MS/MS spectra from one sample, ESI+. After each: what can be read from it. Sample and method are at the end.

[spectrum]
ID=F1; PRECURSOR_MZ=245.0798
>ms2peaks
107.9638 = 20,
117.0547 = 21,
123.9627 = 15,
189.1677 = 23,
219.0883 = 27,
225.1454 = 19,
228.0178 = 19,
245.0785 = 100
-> Best ion formula, uncertain: C12H14NaO4+. Another ion of the same compound would help confirm this. RT 5.1 min.

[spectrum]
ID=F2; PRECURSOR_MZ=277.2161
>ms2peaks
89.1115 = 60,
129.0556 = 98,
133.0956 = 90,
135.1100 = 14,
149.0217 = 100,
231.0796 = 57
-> Best ion formula, uncertain: C16H30NaO2+. Another ion of the same compound would help confirm this. RT 7.5 min.

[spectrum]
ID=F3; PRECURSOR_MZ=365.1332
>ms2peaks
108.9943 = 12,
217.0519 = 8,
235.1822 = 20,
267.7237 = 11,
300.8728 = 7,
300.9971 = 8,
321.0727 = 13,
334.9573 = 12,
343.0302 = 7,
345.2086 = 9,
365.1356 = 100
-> Best ion formula, uncertain: C20H22NaO5+. Another ion of the same compound would help confirm this. RT 1.8 min.

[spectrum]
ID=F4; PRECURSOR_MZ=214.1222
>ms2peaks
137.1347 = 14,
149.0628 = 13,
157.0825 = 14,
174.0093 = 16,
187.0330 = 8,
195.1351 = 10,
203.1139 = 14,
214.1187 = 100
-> Best ion formula, uncertain: C12H17NNaO+. Another ion of the same compound would help confirm this. RT 4.7 min.

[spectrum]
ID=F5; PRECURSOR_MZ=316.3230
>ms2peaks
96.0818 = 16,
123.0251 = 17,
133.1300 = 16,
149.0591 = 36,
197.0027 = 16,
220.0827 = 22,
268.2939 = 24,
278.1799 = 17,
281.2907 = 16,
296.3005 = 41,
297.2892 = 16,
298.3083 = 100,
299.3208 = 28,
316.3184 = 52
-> Best ion formula, uncertain: C19H42NO2+. This scan alone may not settle the call. Some main peaks are unassigned, so the spectrum may be mixed. RT 6.1 min.

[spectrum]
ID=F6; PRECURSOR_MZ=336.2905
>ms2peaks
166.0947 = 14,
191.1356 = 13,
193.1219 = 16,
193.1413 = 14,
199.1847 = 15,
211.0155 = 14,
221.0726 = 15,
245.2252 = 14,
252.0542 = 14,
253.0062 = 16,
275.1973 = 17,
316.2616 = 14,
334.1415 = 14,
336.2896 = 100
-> Best ion formula, uncertain: C19H39NNaO2+. Another ion of the same compound would help confirm this. Some main peaks are unassigned, so the spectrum may be mixed. RT 7.4 min.

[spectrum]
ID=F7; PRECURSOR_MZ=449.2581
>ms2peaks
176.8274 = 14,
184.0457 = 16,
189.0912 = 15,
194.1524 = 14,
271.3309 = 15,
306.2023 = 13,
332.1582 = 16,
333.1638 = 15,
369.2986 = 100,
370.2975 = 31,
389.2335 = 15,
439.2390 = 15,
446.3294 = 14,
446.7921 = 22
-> Best ion formula, uncertain: C20H42NaO7S+. The call may need more than this one scan. Some main peaks are unassigned, so the spectrum may be mixed. RT 7.4 min.

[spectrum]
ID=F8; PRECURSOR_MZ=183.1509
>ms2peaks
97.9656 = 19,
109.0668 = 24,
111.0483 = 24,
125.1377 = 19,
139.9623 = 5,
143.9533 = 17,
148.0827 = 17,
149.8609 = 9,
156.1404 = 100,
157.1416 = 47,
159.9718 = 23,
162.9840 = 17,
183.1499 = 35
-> The ion is C10H19N2O+. This scan alone may not settle the call. Some main peaks are unassigned, so the spectrum may be mixed. RT 3.8 min.

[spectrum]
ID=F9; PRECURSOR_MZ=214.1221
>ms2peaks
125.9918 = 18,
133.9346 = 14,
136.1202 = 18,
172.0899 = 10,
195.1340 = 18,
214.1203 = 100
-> Best ion formula, uncertain: C12H17NNaO+. Another ion of the same compound would help confirm this. RT 4.6 min.

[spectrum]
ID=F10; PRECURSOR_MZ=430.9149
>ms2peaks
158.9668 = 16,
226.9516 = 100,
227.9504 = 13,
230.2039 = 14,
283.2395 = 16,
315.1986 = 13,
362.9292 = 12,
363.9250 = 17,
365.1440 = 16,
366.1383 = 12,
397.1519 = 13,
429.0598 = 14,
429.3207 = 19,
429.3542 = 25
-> Likely inorganic or metal-containing ion. This scan alone may not settle the call. RT 9.3 min.

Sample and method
Source: Homo sapiens
Acquired on: maXis
Preparation in this study: Moist swabs (50% ethanol), extracted in ethanol-water (1:1); reverse-phase C18 LC, ESI positive, Bruker maXis Impact MS/MS.
Clinical group: healthy
Extract: ethanol-water (1:1)
Material: skin swab
Method: electrospray ionization (positive), C18 reverse phase, maXis Impact
Dataset: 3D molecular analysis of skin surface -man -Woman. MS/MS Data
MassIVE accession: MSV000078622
